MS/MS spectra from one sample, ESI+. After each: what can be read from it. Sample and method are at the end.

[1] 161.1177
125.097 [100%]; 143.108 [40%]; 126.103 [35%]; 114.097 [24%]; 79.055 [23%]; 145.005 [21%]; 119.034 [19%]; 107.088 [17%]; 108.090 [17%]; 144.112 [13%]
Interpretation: C8H17O3+; most likely C8H16O3 as [M+H]+. No structure assigned. This scan alone may not settle the call. (p = 0.92). Retention 165 s.
Structure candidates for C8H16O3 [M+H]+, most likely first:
3-Hydroxyoctanoic acid, CCCCCC(O)CC(=O)O 23%
8-Hydroxyoctanoic acid, O=C(O)CCCCCCCO 16%
7-Hydroxyoctanoic acid, CC(O)CCCCCC(=O)O 9%
other 52%
Annotated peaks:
79.055 = C6H7+ (loss of C2H10O3)
125.097 = C8H13O+ (loss of 2 H2O)
143.108 = C8H15O2+ (loss of H2O)

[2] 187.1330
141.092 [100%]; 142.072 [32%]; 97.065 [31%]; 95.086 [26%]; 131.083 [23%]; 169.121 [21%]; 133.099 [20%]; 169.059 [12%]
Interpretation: C10H19O3+; most likely C10H18O3 as [M+H]+. No structure assigned. (p = 0.84). Retention 166 s.
Structure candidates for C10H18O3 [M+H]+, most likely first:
ethyl 2-acetylhexanoate, CCCCC(C(C)=O)C(=O)OCC 8%
6-ethoxy-4-methyl-8-oxabicyclo[3.2.1]octan-2-ol, CCOC1CC2OC1C(C)CC2O 6%
other 86%
Annotated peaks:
95.086 = C7H11+ (loss of C3H8O3)
97.065 = C6H9O+ (loss of C4H10O2)
141.092 = C8H13O2+ (loss of C2H6O)
169.121 = C10H17O2+ (loss of H2O)

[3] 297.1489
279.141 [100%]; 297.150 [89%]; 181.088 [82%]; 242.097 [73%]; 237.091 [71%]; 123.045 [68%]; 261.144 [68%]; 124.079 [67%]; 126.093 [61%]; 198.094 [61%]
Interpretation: Tentative composition C19H21O3+. Some main peaks are unassigned, so the spectrum may be mixed. Retention 166 s.

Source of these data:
Instrument: maXis
Run type: blank
Method: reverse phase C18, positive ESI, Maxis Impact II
Data set: Lululemon clothes study
Accession: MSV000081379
